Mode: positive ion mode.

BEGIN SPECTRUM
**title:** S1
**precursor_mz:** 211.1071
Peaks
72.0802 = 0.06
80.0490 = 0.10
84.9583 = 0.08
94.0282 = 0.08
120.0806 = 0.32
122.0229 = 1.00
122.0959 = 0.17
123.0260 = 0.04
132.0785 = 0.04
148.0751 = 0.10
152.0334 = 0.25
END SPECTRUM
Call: Likely formula C10H14N2O3 ([M+H]+, ion C10H15N2O3+). Estimated probability 0.77. Observed at 67 s.
Assigned peaks: 152.0334: C7H6NO3+; 148.0751: C9H10NO+; 122.0959: C8H12N+; 122.0229: C6H4NO2+; 120.0806: C8H10N+; 94.0282: C5H4NO+; 80.0490: C5H6N+; 72.0802: C4H10N+

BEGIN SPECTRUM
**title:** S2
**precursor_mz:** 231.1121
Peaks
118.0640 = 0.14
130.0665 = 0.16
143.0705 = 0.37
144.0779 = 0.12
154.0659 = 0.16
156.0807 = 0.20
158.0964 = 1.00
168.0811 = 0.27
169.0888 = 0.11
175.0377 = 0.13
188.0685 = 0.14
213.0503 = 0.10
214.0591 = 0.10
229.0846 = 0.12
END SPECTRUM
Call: The ion is C13H15N2O2+. This scan alone may not settle the call. Observed at 98 s.

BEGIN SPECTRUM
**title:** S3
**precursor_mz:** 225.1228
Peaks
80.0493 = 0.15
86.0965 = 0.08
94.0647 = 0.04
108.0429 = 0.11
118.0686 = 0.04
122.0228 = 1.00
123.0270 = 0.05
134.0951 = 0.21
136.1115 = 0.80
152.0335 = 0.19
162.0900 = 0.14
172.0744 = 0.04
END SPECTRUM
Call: Likely formula C11H16N2O3 ([M+H]+, ion C11H17N2O3+). Estimated probability 0.81. Observed at 130 s.
Assigned peaks: 172.0744: C11H10NO+; 162.0900: C10H12NO+; 152.0335: C7H6NO3+; 136.1115: C9H14N+; 134.0951: C9H12N+; 122.0228: C6H4NO2+; 108.0429: C6H6NO+; 94.0647: C6H8N+; 86.0965: C5H12N+; 80.0493: C5H6N+
Structure candidates for C11H16N2O3 [M+H]+, most likely first: 0.17 NCCCCCn1c(C=O)ccc1C(=O)O (in silico); 0.83 none of these

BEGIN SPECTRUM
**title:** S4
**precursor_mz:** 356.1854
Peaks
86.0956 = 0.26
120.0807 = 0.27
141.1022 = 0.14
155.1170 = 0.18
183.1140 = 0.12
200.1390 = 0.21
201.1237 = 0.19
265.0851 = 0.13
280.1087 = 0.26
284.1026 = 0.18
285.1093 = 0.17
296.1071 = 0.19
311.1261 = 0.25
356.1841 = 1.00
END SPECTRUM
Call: Ion formula probably C21H26NO4+. Estimated probability 0.85. Observed at 172 s.
Assigned peaks: 356.1841: C21H26NO4+ (precursor); 311.1261: C19H19O4+; 285.1093: C17H17O4+; 284.1026: C17H16O4+•; 280.1087: C18H16O3+•; 120.0807: C8H10N+; 86.0956: C5H12N+

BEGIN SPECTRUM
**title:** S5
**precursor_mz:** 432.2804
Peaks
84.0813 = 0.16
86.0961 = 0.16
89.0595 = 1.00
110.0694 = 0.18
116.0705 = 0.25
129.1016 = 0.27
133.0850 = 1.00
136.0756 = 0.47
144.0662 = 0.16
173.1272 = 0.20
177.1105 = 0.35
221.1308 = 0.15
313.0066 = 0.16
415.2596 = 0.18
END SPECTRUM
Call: Ion formula probably C18H42NO10+. Estimated probability 0.84. Observed at 177 s.
Assigned peaks: 221.1308: C17H17+; 177.1105: C8H17O4+; 136.0756: C8H10NO+; 133.0850: C6H13O3+; 116.0705: C5H10NO2+; 89.0595: C4H9O2+; 86.0961: C5H12N+; 84.0813: C5H10N+

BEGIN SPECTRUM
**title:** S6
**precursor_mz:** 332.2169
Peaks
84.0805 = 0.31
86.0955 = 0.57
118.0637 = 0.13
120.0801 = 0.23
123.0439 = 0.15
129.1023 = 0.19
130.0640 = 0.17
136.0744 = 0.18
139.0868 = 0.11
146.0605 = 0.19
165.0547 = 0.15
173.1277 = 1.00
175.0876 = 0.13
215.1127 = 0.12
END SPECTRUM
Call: Likely formula C15H29N3O5 ([M+H]+, ion C15H30N3O5+). This scan alone may not settle the call. Estimated probability 0.87. Observed at 179 s.
Assigned peaks: 173.1277: C8H17N2O2+; 165.0547: C9H9O3+; 139.0868: C7H11N2O+; 136.0744: C8H10NO+; 130.0640: C9H8N+; 129.1023: C6H13N2O+; 123.0439: C7H7O2+; 120.0801: C8H10N+; 118.0637: C8H8N+; 86.0955: C5H12N+; 84.0805: C5H10N+
Structure candidates for C15H29N3O5 [M+H]+, most likely first: 0.06 Ser-Leu-Leu, CC(C)CC(NC(=O)C(CC(C)C)NC(=O)C(N)CO)C(=O)O; 0.04 Ser-Leu-Ile, CCC(C)C(NC(=O)C(CC(C)C)NC(=O)C(N)CO)C(=O)O; 0.04 Ser-Ile-Ile, CCC(C)C(NC(=O)C(NC(=O)C(N)CO)C(C)CC)C(=O)O; 0.03 Ser-Ile-Leu, CCC(C)C(NC(=O)C(N)CO)C(=O)NC(CC(C)C)C(=O)O; 0.83 none of these

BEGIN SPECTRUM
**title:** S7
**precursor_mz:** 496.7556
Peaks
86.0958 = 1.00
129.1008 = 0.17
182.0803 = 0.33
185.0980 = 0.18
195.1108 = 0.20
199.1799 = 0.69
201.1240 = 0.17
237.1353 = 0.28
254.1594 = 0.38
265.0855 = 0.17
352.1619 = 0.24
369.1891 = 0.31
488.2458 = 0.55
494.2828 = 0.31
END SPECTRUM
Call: Fragments with one fitting formula: 86.0958 C5H12N+. Possible markers: 86.0958 (leucine or isoleucine immonium). Formula: undetermined. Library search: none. Observed at 179 s.

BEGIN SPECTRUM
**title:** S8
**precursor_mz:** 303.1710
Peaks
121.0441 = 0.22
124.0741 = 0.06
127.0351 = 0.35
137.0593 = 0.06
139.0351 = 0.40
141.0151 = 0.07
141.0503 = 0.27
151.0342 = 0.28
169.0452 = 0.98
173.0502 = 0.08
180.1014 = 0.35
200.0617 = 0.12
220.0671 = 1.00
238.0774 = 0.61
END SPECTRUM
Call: Ion formula probably C17H23N2O3+. This scan alone may not settle the call. Some main peaks are unassigned, so the spectrum may be mixed. Observed at 183 s.

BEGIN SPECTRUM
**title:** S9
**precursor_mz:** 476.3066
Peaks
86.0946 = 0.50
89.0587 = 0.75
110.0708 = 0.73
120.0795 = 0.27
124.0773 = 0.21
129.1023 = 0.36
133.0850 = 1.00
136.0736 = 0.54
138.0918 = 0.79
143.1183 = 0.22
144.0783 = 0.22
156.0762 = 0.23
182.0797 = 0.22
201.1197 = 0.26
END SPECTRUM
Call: Ion formula probably C20H46NO11+. This scan alone may not settle the call. Observed at 186 s.

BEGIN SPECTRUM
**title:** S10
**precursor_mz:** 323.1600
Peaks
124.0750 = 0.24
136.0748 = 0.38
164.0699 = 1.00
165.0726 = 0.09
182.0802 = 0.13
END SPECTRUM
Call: Ion formula probably C16H23N2O5+. Estimated probability 0.51. Observed at 187 s.
Assigned peaks: 182.0802: C9H12NO3+; 164.0699: C9H10NO2+; 136.0748: C8H10NO+; 124.0750: C7H10NO+

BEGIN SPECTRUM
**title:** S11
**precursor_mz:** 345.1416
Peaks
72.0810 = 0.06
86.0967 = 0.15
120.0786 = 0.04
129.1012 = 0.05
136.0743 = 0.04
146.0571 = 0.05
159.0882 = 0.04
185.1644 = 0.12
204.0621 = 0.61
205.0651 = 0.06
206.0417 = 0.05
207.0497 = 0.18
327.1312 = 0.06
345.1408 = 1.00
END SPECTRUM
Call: Ion formula probably C18H21N2O5+. This scan alone may not settle the call. Observed at 187 s.

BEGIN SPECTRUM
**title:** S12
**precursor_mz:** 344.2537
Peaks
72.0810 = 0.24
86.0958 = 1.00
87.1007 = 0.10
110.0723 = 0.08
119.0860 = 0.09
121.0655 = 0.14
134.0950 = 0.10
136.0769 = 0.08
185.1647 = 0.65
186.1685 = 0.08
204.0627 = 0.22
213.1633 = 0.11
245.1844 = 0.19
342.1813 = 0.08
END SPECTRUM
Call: [M+H]+ of C17H33N3O4; a weak lead is Val-Leu-Ile, CCC(C)C(NC(=O)C(CC(C)C)NC(=O)C(N)C(C)C)C(=O)O or something close to it. Estimated probability 0.51. Observed at 189 s.
Assigned peaks: 245.1844: C12H25N2O3+; 213.1633: C16H21+; 185.1647: C10H21N2O+; 134.0950: C9H12N+; 86.0958: C5H12N+; 72.0810: C4H10N+
Structure candidates for C17H33N3O4 [M+H]+, most likely first: 0.06 Val-Ile-Ile, CCC(C)C(NC(=O)C(NC(=O)C(N)C(C)C)C(C)CC)C(=O)O; 0.04 Val-Ile-Leu, CCC(C)C(NC(=O)C(N)C(C)C)C(=O)NC(CC(C)C)C(=O)O; 0.03 Val-Leu-Ile, CCC(C)C(NC(=O)C(CC(C)C)NC(=O)C(N)C(C)C)C(=O)O; 0.87 none of these

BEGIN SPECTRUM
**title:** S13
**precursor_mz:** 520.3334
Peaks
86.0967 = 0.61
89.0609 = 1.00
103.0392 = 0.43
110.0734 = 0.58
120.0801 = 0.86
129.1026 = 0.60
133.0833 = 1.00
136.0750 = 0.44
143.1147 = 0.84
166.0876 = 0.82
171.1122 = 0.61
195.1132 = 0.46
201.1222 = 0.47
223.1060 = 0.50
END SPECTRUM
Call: The ion is C22H50NO12+. This scan alone may not settle the call. Observed at 192 s.

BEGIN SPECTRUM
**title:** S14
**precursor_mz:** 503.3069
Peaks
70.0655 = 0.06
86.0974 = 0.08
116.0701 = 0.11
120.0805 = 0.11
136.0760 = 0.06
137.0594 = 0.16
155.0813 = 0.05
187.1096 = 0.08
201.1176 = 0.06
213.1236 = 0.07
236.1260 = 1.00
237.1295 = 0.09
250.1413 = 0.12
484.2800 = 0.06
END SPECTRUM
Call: Fragments with one fitting formula: 120.0805 C8H10N+, 116.0701 C5H10NO2+, 70.0655 C4H8N+. Formula: undetermined. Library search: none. Observed at 193 s.

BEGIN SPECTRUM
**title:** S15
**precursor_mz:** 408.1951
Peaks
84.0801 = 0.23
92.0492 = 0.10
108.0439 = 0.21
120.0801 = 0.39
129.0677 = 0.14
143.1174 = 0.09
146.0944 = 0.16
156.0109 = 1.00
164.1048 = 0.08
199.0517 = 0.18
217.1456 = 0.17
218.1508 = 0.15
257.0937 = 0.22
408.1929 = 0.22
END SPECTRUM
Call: [M+H]+ of C20H29N3O4S; a weak lead is CC(C)(O)CN(CC(O)C(N)Cc1ccccc1)S(=O)(=O)c1ccc(N)cc1 or something close to it. Estimated probability 0.51. Observed at 198 s.
Assigned peaks: 408.1929: C20H30N3O4S+ (precursor); 257.0937: C11H17N2O3S+; 217.1456: C14H19NO+•; 199.0517: C8H11N2O2S+; 156.0109: C6H6NO2S+; 143.1174: C7H15N2O+; 120.0801: C8H10N+; 108.0439: C6H6NO+; 92.0492: C6H6N+; 84.0801: C5H10N+
Structure candidates for C20H29N3O4S [M+H]+, most likely first: 0.23 CC(C)(O)CN(CC(O)C(N)Cc1ccccc1)S(=O)(=O)c1ccc(N)cc1; 0.08 CC(CO)CN(CC(O)C(N)Cc1ccccc1)S(=O)(=O)c1ccc(N)cc1 (in silico); 0.69 none of these

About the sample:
Organism or sample type: Homo sapiens
Acquired on: maXis
Preparation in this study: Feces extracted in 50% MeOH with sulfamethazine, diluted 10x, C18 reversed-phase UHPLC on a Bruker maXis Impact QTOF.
Material: feces
Treatment: no buffer
Method: C18 RP-UHPLC, Bruker maXis Impact
Clinical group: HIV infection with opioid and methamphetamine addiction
Extract: 50% methanol
Data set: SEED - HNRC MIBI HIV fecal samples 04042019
